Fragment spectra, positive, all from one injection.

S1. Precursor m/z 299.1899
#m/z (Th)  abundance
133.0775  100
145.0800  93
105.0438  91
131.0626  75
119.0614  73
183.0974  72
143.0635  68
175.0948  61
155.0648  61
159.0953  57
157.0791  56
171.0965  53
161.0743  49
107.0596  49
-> No formula scored well. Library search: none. Retention time: 227 s.

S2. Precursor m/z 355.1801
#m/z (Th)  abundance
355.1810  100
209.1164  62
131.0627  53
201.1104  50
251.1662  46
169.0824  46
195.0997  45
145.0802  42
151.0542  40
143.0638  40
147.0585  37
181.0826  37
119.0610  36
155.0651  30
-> Small ions: 119.0610 C7H7N2+. No formula scored well. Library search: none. Retention time: 228 s.

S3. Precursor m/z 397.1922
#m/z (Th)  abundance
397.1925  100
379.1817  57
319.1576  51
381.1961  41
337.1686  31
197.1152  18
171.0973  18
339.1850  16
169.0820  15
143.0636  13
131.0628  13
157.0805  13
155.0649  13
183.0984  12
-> Losses from the precursor: H2O to 379.1817. No formula scored well. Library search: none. Retention time: 229 s.

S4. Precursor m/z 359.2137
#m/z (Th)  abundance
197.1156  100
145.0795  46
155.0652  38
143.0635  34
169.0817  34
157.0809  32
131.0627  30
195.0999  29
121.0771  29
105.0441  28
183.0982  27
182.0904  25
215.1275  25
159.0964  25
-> No formula scored well. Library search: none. Retention time: 229 s.

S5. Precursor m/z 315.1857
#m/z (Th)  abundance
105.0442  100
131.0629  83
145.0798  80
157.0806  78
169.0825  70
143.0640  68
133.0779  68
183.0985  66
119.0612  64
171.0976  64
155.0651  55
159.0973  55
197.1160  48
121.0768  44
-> Small ions: 105.0442 C6H5N2+. No formula scored well. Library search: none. Retention time: 230 s.

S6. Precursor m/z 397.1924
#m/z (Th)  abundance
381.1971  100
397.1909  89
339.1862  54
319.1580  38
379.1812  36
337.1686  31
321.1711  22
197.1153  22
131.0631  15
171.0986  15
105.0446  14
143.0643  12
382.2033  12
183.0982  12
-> Losses from the precursor: H2O to 379.1812. Small ions: 105.0446 C6H5N2+. No formula scored well. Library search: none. Retention time: 231 s.

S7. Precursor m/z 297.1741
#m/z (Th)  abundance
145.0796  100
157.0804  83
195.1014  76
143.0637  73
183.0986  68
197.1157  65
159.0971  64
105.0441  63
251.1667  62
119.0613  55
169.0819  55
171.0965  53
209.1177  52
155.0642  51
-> No formula scored well. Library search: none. Retention time: 231 s.

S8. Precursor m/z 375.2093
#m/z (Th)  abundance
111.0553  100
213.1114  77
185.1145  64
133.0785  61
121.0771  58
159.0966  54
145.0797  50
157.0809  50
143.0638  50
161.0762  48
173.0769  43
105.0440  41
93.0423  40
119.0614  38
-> Small ions: 111.0553 C5H7N2O+. No formula scored well. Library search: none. Retention time: 232 s.

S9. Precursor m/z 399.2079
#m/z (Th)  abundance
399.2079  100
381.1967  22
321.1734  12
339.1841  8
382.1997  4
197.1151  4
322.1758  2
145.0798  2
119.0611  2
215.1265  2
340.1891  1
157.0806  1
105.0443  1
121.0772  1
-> Losses from the precursor: H2O to 381.1967. Small ions: 105.0443 C6H5N2+. No formula scored well. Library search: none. Retention time: 234 s.

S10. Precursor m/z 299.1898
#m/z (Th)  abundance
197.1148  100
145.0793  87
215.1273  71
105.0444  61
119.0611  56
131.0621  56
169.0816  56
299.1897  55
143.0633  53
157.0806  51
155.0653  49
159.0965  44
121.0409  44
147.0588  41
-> No formula scored well. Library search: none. Retention time: 235 s.

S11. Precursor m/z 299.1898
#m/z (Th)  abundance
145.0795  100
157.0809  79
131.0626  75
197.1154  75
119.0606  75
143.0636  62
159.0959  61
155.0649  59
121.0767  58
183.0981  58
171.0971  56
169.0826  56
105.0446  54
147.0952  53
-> No formula scored well. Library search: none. Retention time: 236 s.

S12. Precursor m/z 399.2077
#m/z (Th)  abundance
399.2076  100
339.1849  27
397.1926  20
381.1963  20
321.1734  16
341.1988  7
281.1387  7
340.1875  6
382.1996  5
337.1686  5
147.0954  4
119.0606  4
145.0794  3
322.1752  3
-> Losses from the precursor: H2O to 381.1963, C2H4O2 to 339.1849. Small ions: 119.0606 C7H7N2+. No formula scored well. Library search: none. Retention time: 237 s.

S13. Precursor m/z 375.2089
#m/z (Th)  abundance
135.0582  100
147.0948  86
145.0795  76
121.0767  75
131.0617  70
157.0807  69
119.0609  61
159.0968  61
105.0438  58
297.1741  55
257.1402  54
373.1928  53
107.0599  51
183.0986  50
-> Small ions: 119.0609 C7H7N2+, 107.0599 C6H7N2+. No formula scored well. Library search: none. Retention time: 237 s.

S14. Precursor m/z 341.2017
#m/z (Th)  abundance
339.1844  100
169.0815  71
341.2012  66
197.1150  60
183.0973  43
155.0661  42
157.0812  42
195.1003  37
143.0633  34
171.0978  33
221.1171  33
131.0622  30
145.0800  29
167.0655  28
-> No formula scored well. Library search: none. Retention time: 238 s.

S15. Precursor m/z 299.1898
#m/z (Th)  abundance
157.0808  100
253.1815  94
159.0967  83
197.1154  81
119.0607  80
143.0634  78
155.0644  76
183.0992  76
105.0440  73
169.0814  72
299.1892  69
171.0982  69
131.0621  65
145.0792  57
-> No formula scored well. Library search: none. Retention time: 239 s.

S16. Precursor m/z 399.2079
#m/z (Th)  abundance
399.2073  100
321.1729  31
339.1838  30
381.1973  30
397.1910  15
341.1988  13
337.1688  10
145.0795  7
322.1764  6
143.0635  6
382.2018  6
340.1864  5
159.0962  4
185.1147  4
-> Losses from the precursor: H2O to 381.1973. No formula scored well. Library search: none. Retention time: 240 s.

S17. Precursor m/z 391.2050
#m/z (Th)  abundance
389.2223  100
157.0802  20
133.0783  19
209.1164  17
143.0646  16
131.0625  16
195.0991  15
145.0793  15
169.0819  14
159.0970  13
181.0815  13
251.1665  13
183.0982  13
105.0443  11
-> Small ions: 105.0443 C6H5N2+. No formula scored well. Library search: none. Retention time: 240 s.

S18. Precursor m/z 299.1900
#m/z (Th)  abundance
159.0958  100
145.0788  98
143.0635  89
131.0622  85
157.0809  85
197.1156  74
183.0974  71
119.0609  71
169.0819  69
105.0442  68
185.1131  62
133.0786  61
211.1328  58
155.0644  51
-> No formula scored well. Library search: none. Retention time: 241 s.

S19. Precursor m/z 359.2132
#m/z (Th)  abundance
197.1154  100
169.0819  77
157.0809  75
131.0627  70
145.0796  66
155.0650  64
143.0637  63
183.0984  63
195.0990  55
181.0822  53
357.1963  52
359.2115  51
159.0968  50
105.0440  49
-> No formula scored well. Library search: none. Retention time: 242 s.

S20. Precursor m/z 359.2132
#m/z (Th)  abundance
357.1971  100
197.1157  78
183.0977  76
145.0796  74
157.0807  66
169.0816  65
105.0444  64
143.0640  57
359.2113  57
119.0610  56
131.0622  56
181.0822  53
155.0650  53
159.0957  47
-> Small ions: 105.0444 C6H5N2+. No formula scored well. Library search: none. Retention time: 243 s.

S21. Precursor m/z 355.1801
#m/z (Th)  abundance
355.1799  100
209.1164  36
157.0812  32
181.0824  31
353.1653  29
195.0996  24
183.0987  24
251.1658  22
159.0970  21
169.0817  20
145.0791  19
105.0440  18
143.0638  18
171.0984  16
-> No formula scored well. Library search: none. Retention time: 244 s.

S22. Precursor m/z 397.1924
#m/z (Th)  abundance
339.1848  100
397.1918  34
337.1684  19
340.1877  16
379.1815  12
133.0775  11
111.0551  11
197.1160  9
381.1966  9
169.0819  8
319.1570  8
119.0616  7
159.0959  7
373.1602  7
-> Losses from the precursor: H2O to 379.1815. Small ions: 111.0551 C5H7N2O+. No formula scored well. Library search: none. Retention time: 246 s.

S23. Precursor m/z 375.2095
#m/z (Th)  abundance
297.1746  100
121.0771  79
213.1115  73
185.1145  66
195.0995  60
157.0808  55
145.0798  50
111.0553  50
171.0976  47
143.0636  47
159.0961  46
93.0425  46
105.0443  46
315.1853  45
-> Small ions: 111.0553 C5H7N2O+, 105.0443 C6H5N2+. No formula scored well. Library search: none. Retention time: 251 s.

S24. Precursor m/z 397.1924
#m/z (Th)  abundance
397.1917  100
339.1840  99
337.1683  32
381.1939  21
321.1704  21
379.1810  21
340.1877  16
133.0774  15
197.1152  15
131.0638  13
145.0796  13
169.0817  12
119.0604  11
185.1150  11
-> Losses from the precursor: H2O to 379.1810. Small ions: 119.0604 C7H7N2+. No formula scored well. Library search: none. Retention time: 251 s.

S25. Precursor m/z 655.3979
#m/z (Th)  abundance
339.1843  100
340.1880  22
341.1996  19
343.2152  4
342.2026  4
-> The ion is C40H56NaO6+. Some main peaks are unassigned, so the spectrum may be mixed. Retention time: 253 s.

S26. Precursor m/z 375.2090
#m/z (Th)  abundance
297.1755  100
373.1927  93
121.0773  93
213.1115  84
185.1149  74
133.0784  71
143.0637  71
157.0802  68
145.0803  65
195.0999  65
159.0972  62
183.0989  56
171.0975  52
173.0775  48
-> No formula scored well. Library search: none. Retention time: 254 s.

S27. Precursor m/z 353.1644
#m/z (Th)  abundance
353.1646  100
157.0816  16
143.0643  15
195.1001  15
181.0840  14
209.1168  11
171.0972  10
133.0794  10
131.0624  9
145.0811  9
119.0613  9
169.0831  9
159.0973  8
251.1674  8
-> No formula scored well. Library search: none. Retention time: 256 s.

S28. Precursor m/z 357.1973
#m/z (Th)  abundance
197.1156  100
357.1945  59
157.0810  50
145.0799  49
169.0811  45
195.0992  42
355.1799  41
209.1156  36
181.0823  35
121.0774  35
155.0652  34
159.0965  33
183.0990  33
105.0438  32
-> No formula scored well. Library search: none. Retention time: 258 s.

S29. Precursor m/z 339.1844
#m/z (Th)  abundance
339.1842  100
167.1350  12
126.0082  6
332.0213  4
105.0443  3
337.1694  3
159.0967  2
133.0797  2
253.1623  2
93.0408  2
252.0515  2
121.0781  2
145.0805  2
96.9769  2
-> Small ions: 105.0443 C6H5N2+. No formula scored well. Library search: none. Retention time: 259 s.

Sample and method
Organism: Sarcophyton glaucum
MS platform: maXis
Extract: dichloromethane-methanol (1:1)
Method: C18 reverse phase, ESI positive, maXis
Genotype: clade F
Latitude and longitude as deposited: 7.18 N, 134.36 E
Material: soft coral tissue, dried
Dataset: Sarcophyton coral samples from Palau
